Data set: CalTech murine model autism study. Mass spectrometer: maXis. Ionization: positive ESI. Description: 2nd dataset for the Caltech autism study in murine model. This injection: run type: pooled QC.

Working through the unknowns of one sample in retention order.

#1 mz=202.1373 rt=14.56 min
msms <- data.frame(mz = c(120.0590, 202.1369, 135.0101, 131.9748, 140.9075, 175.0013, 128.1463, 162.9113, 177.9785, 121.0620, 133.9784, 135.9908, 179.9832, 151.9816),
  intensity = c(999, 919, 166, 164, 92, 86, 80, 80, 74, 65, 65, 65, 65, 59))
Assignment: Ion formula probably C11H21ClN+. This scan alone may not settle the call. Some main peaks are unassigned, so the spectrum may be mixed.

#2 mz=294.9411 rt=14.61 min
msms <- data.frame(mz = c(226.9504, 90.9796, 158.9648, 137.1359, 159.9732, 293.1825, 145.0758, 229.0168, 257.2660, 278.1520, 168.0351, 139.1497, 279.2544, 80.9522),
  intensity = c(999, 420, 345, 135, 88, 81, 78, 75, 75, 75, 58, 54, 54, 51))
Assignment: Probably not a sample metabolite as such: salt cluster ion, C4O4F6Na3+. (p = 0.97)

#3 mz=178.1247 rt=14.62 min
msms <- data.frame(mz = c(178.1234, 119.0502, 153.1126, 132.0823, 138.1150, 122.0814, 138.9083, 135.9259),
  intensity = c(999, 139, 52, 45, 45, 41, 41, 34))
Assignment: Mass differences fit C2H6O to 132.0823, C3H9N to 119.0502.

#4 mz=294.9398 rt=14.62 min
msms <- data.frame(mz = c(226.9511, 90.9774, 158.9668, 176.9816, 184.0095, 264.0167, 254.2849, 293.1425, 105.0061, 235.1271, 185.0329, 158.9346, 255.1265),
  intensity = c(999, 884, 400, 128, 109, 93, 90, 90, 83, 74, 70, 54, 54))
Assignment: Probably not a sample metabolite as such: salt cluster ion, C4O4F6Na3+. (p = 0.97)

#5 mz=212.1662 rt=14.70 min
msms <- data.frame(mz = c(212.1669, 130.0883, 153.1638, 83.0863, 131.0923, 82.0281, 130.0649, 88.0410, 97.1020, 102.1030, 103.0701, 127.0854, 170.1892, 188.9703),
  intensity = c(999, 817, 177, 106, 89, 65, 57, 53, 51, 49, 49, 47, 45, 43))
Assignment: No annotation.

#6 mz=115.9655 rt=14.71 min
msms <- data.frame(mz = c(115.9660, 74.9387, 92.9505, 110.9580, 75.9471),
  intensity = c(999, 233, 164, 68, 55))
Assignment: Reads as inorganic or metal-containing ion. (p = 0.80)

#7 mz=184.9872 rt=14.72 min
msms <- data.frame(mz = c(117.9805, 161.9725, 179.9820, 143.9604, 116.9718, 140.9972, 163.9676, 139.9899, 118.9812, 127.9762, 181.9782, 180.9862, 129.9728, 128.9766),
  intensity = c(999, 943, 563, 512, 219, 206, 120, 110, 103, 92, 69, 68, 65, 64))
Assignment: Reads as inorganic or metal-containing ion. (p = 0.80)

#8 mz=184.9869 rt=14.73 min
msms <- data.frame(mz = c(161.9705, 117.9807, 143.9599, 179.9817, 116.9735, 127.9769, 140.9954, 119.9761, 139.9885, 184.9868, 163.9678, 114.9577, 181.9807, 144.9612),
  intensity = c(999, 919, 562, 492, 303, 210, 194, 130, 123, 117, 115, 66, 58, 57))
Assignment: Reads as inorganic or metal-containing ion. (p = 0.80)

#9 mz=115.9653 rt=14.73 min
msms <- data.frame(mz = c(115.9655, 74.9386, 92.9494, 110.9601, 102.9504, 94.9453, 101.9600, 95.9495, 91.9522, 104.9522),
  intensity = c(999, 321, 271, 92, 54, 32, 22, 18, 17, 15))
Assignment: Reads as inorganic or metal-containing ion. (p = 0.80)

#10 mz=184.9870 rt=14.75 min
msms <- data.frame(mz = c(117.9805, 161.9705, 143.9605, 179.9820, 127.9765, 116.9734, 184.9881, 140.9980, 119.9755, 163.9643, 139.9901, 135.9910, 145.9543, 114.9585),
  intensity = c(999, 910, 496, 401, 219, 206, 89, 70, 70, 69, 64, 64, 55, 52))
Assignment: Reads as inorganic or metal-containing ion. (p = 0.80)

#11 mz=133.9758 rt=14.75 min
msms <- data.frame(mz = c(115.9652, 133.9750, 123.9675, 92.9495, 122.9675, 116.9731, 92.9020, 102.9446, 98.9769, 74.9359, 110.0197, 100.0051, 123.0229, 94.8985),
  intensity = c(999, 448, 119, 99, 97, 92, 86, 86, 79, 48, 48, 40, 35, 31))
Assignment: Reads as inorganic or metal-containing ion. (p = 0.80)

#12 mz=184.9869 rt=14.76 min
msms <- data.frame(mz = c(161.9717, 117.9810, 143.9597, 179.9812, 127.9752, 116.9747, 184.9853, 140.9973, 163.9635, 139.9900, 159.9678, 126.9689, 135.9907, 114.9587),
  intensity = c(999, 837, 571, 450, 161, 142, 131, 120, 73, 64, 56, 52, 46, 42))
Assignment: Reads as inorganic or metal-containing ion. (p = 0.80)

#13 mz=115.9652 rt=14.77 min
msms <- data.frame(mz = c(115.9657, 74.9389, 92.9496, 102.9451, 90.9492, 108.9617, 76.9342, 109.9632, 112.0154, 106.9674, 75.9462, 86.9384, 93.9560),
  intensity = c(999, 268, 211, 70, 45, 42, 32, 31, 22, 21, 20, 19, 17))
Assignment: Reads as inorganic or metal-containing ion. (p = 0.80)

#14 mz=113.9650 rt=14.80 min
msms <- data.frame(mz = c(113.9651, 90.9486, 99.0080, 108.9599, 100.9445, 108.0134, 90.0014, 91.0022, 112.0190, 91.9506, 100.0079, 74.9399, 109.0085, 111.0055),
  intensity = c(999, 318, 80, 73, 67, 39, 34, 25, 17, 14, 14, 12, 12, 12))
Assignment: Probably not a sample metabolite as such: iron adduct ion, FeC2H4NO+. (p = 0.96)

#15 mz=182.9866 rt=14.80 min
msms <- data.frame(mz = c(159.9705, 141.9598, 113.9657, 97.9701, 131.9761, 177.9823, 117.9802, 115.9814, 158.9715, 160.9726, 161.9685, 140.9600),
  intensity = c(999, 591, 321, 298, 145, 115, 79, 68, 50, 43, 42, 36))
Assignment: Reads as inorganic or metal-containing ion. (p = 0.80)

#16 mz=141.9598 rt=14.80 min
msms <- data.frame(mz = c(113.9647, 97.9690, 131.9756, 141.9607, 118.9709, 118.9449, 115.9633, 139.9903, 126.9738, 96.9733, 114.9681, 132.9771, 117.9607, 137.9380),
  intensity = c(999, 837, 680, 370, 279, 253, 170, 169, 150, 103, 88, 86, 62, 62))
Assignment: Reads as inorganic or metal-containing ion. (p = 0.80)

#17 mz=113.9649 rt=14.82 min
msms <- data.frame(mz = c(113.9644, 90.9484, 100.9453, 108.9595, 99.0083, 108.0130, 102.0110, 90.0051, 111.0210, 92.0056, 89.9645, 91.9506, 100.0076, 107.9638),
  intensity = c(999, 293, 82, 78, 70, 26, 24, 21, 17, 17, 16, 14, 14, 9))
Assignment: Probably not a sample metabolite as such: iron adduct ion, FeC2H4NO+. (p = 0.96)

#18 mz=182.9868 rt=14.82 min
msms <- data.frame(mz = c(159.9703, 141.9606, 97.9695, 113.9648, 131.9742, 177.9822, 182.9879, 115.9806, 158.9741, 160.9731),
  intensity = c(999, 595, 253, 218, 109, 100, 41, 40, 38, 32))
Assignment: Reads as inorganic or metal-containing ion. (p = 0.80)

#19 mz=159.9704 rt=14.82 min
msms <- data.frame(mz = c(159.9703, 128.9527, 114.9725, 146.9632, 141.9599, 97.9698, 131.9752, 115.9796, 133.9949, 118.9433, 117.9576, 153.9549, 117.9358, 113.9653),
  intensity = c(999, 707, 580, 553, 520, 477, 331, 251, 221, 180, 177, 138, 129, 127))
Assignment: Reads as inorganic or metal-containing ion. (p = 0.80)

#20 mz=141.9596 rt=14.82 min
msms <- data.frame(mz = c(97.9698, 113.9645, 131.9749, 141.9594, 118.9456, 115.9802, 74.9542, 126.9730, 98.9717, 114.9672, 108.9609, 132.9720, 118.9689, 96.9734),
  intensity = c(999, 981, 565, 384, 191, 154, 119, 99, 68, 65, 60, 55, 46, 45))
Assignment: Reads as inorganic or metal-containing ion. (p = 0.80)

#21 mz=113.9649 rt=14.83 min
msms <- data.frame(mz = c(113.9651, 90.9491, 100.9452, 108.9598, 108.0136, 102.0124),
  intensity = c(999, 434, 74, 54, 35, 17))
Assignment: Probably not a sample metabolite as such: iron adduct ion, FeC2H4NO+. (p = 0.96)

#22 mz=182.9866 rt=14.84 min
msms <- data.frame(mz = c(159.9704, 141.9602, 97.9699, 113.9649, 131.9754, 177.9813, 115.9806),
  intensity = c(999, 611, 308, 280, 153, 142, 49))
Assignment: Reads as inorganic or metal-containing ion. (p = 0.80)

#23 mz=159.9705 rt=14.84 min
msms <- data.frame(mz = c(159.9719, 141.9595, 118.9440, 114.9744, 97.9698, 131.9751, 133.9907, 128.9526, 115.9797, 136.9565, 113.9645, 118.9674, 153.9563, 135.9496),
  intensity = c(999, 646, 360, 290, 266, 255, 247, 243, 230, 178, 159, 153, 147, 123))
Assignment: Mass differences fit H2O to 141.9595, CO to 131.9751, CO2 to 115.9797, CH2O2 to 113.9645.

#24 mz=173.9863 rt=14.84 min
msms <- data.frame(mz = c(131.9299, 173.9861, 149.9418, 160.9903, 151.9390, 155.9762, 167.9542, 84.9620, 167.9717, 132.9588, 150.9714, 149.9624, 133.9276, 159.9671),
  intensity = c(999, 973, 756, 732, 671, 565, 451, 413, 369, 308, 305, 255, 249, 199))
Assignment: Ion formula probably C5H4NO4S+. This scan alone may not settle the call. Some main peaks are unassigned, so the spectrum may be mixed.

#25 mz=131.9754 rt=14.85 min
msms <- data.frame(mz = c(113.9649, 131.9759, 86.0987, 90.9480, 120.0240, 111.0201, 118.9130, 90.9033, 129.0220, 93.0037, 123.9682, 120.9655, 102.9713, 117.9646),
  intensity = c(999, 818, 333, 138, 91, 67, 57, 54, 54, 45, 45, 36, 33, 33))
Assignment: Probably not a sample metabolite as such: iron adduct ion, FeC2H6NO2+. (p = 0.95)

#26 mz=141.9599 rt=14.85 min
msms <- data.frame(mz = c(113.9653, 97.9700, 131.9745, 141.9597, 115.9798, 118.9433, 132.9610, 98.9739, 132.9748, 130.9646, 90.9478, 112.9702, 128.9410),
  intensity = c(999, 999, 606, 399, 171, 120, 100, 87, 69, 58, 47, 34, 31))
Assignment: Reads as inorganic or metal-containing ion. (p = 0.80)

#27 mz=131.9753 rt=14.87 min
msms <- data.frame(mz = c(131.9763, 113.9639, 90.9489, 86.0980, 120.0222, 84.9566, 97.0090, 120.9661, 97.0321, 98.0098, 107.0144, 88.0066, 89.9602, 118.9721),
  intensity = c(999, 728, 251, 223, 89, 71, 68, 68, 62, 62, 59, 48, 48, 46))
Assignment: Reads as inorganic or metal-containing ion. (p = 0.80)

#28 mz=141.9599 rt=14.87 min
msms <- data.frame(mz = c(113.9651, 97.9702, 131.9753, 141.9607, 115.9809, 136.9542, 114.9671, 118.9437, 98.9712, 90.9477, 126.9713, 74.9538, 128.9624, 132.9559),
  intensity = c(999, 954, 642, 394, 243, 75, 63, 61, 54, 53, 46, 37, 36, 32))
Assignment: Reads as inorganic or metal-containing ion. (p = 0.80)

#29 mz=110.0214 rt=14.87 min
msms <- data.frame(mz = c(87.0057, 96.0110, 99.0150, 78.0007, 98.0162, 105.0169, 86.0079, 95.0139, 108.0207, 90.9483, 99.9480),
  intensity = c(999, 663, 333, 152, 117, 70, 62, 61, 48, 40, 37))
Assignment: Unknown.
